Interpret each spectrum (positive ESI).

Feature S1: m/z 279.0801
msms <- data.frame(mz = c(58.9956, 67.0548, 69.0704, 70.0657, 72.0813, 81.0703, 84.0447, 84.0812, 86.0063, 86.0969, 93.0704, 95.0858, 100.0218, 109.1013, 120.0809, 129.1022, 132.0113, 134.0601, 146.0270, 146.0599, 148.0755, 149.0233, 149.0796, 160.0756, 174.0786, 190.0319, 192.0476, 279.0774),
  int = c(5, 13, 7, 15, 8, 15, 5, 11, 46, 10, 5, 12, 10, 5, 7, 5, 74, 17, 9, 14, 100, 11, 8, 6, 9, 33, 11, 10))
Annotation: Likely O=C(O)C1CSC(Cc2c[nH]c3ccc(O)cc23)N1 (C13H14N2O3S, [M+H]+). Likely class: Carboxylic acids and derivatives. (p = 0.71). Elutes at 112 s.
Possible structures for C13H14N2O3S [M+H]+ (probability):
  0.71 O=C(O)C1CSC(Cc2c[nH]c3ccc(O)cc23)N1
  0.29 something else

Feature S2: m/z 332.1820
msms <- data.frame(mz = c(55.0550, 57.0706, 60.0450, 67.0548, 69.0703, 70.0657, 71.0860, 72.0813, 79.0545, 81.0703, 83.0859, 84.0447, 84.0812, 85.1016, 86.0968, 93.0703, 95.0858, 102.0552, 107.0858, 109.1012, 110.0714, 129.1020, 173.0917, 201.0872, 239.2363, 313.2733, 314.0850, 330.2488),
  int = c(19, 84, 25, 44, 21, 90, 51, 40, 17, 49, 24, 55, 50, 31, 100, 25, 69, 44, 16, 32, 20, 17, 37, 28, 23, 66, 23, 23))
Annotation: Ranked ion formulas (unconfirmed): C14H26N3O6+, score 0.36. Neutral losses: C8H13NO5 to 129.1020. By mass alone: 95.0858 C7H11+, 86.0968 C5H12N+, 84.0447 C4H6NO+, 70.0657 C4H8N+, 57.0706 C4H9+. Elutes at 112 s.

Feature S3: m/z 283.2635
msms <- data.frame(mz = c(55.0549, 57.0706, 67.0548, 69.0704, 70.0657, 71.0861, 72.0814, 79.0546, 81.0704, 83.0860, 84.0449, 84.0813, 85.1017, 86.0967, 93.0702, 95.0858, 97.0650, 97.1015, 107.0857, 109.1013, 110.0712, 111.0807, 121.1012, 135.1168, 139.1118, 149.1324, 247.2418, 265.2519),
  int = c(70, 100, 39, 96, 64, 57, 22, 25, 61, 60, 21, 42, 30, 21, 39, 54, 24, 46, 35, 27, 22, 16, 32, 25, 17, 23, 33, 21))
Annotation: Neutral losses: 2 H2O to 247.2418. By mass alone: 81.0704 C6H9+, 70.0657 C4H8N+, 69.0704 C5H9+, 57.0706 C4H9+, 55.0549 C4H7+. Elutes at 112 s.

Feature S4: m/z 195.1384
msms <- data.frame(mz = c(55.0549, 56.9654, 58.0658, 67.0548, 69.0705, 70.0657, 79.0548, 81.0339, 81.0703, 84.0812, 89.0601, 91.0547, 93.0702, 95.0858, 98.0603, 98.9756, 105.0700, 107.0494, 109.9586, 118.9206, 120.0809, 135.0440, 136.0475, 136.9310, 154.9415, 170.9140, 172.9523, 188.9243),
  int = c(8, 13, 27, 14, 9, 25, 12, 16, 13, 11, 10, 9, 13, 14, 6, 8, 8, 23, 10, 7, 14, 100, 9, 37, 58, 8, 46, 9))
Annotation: By mass alone: 120.0809 C8H10N+, 107.0494 C7H7O+, 95.0858 C7H11+, 81.0339 C5H5O+, 58.0658 C3H8N+. Elutes at 111 s.

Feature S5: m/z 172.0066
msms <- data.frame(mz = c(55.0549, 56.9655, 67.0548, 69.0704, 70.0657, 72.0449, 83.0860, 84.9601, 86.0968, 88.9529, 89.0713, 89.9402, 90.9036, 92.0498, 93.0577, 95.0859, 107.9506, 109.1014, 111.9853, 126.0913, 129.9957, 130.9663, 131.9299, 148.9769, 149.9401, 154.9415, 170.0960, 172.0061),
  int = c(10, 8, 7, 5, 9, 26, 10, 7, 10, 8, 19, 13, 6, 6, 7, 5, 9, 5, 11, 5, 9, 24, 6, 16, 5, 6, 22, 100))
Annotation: Ion formula probably C6H6NO3S+. The call may need more than this one scan. Elutes at 114 s.

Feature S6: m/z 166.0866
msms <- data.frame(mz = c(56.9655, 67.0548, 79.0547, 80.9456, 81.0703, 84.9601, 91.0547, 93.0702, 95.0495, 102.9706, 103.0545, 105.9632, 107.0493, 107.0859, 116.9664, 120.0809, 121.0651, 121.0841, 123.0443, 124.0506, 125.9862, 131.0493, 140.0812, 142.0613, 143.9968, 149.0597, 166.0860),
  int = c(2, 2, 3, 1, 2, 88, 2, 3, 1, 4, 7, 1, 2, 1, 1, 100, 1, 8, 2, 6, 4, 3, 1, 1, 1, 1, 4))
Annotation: Tentatively Phenylalanine, NC(Cc1ccccc1)C(=O)O (C9H11NO2, [M+H]+). (p = 0.56). Elutes at 112 s.
Possible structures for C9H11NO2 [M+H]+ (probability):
  0.56 Phenylalanine, NC(Cc1ccccc1)C(=O)O
  0.44 something else

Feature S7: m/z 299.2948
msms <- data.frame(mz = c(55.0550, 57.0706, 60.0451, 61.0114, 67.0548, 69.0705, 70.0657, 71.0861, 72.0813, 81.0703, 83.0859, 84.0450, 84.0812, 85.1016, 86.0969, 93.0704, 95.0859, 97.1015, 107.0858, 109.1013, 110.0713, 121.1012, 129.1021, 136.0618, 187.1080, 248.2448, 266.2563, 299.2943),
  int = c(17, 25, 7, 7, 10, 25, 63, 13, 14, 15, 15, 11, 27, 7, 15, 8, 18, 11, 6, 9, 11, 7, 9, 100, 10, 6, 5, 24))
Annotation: By mass alone: 95.0859 C7H11+, 84.0812 C5H10N+, 70.0657 C4H8N+, 69.0705 C5H9+, 57.0706 C4H9+. Elutes at 110 s.

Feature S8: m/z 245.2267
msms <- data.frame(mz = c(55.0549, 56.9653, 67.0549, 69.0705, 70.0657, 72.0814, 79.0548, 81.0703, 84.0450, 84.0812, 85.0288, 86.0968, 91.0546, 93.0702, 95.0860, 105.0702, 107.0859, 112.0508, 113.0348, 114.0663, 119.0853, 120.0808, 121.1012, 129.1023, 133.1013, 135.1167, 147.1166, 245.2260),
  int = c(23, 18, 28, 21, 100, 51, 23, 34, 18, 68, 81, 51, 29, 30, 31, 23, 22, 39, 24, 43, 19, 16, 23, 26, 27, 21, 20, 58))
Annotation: By mass alone: 95.0860 C7H11+, 93.0702 C7H9+, 91.0546 C7H7+, 81.0703 C6H9+, 67.0549 C5H7+. Elutes at 111 s.

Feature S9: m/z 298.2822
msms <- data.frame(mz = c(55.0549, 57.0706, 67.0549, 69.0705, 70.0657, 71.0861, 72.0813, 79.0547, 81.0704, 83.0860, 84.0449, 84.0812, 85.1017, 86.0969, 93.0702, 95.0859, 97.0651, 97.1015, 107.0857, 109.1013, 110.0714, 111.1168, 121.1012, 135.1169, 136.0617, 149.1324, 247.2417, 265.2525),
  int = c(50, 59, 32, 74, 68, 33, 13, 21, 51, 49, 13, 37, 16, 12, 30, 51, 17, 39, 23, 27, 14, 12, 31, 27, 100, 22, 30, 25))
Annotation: By mass alone: 95.0859 C7H11+, 81.0704 C6H9+, 70.0657 C4H8N+, 69.0705 C5H9+, 57.0706 C4H9+. Elutes at 113 s.

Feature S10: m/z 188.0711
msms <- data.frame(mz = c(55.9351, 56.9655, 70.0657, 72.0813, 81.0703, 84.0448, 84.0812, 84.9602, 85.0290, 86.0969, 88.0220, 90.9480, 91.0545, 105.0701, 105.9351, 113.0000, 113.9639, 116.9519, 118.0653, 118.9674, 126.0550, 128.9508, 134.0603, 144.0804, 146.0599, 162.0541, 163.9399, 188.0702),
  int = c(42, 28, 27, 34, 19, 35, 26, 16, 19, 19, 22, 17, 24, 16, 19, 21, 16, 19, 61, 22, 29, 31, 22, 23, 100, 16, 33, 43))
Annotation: Ion formula probably C11H10NO2+. Elutes at 110 s.

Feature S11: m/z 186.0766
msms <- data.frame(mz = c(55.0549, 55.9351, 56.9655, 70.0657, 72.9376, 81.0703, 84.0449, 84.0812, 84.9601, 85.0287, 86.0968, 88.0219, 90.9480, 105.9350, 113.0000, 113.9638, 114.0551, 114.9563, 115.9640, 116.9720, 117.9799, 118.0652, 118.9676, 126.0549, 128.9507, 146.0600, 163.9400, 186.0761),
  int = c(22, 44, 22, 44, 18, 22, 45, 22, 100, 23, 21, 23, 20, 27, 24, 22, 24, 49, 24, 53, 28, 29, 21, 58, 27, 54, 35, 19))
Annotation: Ion formula probably C8H12NO4+. A better scan would help confirm this. Much of the strong signal is not assigned to this ion. Elutes at 111 s.

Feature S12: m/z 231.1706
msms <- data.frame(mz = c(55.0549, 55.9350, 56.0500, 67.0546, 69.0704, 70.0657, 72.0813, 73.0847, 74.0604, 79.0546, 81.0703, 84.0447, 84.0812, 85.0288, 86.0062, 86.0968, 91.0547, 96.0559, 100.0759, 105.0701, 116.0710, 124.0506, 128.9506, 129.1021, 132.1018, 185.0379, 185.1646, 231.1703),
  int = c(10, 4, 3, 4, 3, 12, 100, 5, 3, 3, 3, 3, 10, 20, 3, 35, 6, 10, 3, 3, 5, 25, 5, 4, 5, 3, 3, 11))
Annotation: Ion C11H23N2O3+, likely [M+H]+ of C11H22N2O3; structure open. Likely class: Carboxylic acids and derivatives. A better scan would help confirm this. (p = 0.93). Elutes at 113 s.

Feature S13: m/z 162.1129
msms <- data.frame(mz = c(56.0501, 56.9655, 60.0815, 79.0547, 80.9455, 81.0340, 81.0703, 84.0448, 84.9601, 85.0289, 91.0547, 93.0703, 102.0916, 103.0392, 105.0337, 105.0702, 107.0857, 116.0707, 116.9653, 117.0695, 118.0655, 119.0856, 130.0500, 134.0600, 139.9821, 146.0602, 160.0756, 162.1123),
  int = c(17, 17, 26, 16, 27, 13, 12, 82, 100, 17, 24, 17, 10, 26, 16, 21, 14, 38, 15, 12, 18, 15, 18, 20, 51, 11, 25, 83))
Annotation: The ion is C7H16NO3+. Elutes at 113 s.

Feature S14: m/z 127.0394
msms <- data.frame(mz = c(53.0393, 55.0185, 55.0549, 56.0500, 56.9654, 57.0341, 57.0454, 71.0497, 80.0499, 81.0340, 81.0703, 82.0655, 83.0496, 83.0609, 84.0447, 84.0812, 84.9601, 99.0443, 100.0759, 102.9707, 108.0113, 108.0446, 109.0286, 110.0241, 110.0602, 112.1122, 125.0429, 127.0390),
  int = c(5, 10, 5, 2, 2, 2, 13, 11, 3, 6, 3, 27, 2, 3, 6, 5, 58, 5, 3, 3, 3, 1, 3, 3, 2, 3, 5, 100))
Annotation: Ion formula probably C6H7O3+. A better scan would help confirm this. Elutes at 111 s.

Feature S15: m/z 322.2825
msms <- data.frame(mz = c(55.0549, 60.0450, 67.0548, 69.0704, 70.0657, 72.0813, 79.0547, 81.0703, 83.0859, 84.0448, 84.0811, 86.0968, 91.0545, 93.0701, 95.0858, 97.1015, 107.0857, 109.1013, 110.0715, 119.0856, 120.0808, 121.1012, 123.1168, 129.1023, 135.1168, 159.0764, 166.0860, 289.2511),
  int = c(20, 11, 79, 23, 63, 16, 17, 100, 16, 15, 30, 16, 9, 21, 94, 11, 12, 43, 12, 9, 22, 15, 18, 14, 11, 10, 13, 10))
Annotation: By mass alone: 109.1013 C8H13+, 95.0858 C7H11+, 81.0703 C6H9+, 70.0657 C4H8N+, 67.0548 C5H7+. Elutes at 114 s.

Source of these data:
Organism or sample type: Mus musculus
Mass spectrometer: Q Exactive Plus
Study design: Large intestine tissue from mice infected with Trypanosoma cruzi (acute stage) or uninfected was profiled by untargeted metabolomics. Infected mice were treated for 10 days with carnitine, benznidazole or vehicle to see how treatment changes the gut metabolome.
Material: large intestine tissue
Health: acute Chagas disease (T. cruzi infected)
Treatment: benznidazole
Intestine segment position: B
Time: 10 days of treatment
Project: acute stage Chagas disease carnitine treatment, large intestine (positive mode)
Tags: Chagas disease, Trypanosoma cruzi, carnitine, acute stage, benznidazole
